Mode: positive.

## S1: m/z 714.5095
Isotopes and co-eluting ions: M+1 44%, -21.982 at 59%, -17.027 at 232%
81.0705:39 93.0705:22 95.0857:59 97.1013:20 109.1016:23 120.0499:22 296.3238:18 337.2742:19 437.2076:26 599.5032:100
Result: Tentative composition C39H73NO8P+. A better scan would help confirm this. (p = 0.88). It comes off at 343 s. CE 30.
Peak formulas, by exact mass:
  81.0705 C6H9+
  93.0705 C7H9+
  95.0857 C7H11+
  97.1013 C7H13+
  109.1016 C8H13+
  337.2742 C21H37O3+

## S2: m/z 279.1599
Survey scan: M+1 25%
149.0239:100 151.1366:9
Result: The ion is C16H23O4+. A better scan would help confirm this. (p = 0.98). It comes off at 344 s. CE 30.
Peak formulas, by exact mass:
  149.0239 C8H5O3+
Candidates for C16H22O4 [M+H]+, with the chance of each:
  Dibutyl phthalate, CCCCOC(=O)c1ccccc1C(=O)OCCCC, p=0.30
  Diisobutyl phthalate, CC(C)COC(=O)c1ccccc1C(=O)OCC(C)C, p=0.04
  MEHP, CCCCC(CC)COC(=O)c1ccccc1C(=O)O, p=0.03
  none of these, p=0.63

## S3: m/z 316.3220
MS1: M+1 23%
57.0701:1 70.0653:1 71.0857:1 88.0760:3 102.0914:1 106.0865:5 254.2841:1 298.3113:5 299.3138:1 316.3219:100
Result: [M+H]+ of C19H41NO2; a weak lead is 2-[2-hydroxyethyl(pentadecyl)amino]ethanol, CCCCCCCCCCCCCCCN(CCO)CCO or something close to it. (p = 0.54). It comes off at 344 s. CE 30.
Peak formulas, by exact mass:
  57.0701 C4H9+
  70.0653 C4H8N+
  71.0857 C5H11+
  88.0760 C4H10NO+
  102.0914 C5H12NO+
  106.0865 C4H12NO2+
  254.2841 C17H36N+ (loss of C2H6O2)
  298.3113 C19H40NO+ (loss of H2O)
  316.3219 C19H42NO2+ precursor
Candidates, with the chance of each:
  2-[2-hydroxyethyl(pentadecyl)amino]ethanol, CCCCCCCCCCCCCCCN(CCO)CCO as [M+H]+, p=0.54
  FA 19:0, CCCCCCCCCCCCCCCCCCC(=O)O as [M+NH4]+, p=0.04
  none of these, p=0.42

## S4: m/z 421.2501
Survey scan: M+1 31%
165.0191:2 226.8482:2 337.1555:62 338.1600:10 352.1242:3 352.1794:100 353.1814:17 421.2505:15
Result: Candidate ion formulas, none certain: C26H33N2O3+ (score 0.71, explains 60%). Top candidate: [M+H]+ of C26H32N2O3. It comes off at 344 s. CE 30.

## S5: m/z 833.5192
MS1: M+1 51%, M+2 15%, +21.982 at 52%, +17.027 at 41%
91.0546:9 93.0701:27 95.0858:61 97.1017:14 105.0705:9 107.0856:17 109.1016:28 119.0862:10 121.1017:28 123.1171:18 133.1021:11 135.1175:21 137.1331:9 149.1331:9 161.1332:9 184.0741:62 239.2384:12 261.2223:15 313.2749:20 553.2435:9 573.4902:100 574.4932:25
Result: By mass alone: 161.1332 C12H17+, 149.1331 C11H17+, 137.1331 C10H17+, 135.1175 C10H15+, 123.1171 C9H15+, 121.1017 C9H13+, 119.0862 C9H11+, 109.1016 C8H13+, 107.0856 C8H11+, 105.0705 C8H9+, 97.1017 C7H13+, 95.0858 C7H11+, 93.0701 C7H9+, 91.0546 C7H7+. It comes off at 344 s. CE 30.

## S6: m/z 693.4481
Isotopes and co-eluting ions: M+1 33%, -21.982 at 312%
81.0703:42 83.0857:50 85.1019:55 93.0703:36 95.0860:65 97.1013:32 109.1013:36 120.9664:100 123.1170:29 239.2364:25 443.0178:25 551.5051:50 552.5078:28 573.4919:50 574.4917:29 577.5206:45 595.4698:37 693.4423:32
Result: The ion is C37H67NaO8P+. Likely class: Glycerophospholipids. (p = 0.94). It comes off at 344 s. CE 30.
Peak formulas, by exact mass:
  81.0703 C6H9+
  83.0857 C6H11+
  85.1019 C6H13+
  93.0703 C7H9+
  95.0860 C7H11+
  97.1013 C7H13+
  109.1013 C8H13+
  123.1170 C9H15+
  551.5051 C35H67O4+
  595.4698 C37H64NaO4+ (loss of H3PO4)
  693.4423 C37H67NaO8P+ precursor

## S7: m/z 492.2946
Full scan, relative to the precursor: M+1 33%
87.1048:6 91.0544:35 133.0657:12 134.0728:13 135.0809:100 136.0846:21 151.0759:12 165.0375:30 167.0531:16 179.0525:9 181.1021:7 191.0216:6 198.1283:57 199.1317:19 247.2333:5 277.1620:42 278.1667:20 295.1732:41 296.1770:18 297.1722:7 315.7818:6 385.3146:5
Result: Tentative composition C31H42NO2S+. (p = 0.51). It comes off at 345 s. CE 30.
Peak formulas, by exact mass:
  91.0544 C7H7+
  133.0657 C9H9O+
  134.0728 C9H10O+•
  135.0809 C9H11O+
  151.0759 C9H11O2+
  165.0375 C9H9OS+
  167.0531 C9H11OS+
  179.0525 C10H11OS+
  181.1021 C14H13+
  198.1283 C14H16N+
  277.1620 C17H25OS+
  295.1732 C17H27O2S+

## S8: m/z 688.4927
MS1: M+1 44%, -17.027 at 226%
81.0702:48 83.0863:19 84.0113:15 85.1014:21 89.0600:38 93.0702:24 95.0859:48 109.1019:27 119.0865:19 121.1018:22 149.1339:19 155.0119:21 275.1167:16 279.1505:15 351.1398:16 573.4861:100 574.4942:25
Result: The ion is C37H71NO8P+. Likely class: Glycerophospholipids. (p = 0.97). It comes off at 345 s. CE 30.
Peak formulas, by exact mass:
  81.0702 C6H9+
  83.0863 C6H11+
  85.1014 C6H13+
  93.0702 C7H9+
  95.0859 C7H11+
  109.1019 C8H13+
  119.0865 C9H11+
  121.1018 C9H13+
  149.1339 C11H17+
  275.1167 C15H17NO4+•

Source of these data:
Organism: Chryseobacterium timonianum
MS platform: Thermo Orbitrap Exploris 120
This injection: strain: isolate C5; treatment: psychrophilic isolate inoculated, 6.5 C for 10 days; method: positive ion mode; group: psychrophile; material: sterilized milk culture; chromatography: Reversed phase; ACQUITY UPLC HSS T3 (150 x 2.1mm,1.8um)
Dataset: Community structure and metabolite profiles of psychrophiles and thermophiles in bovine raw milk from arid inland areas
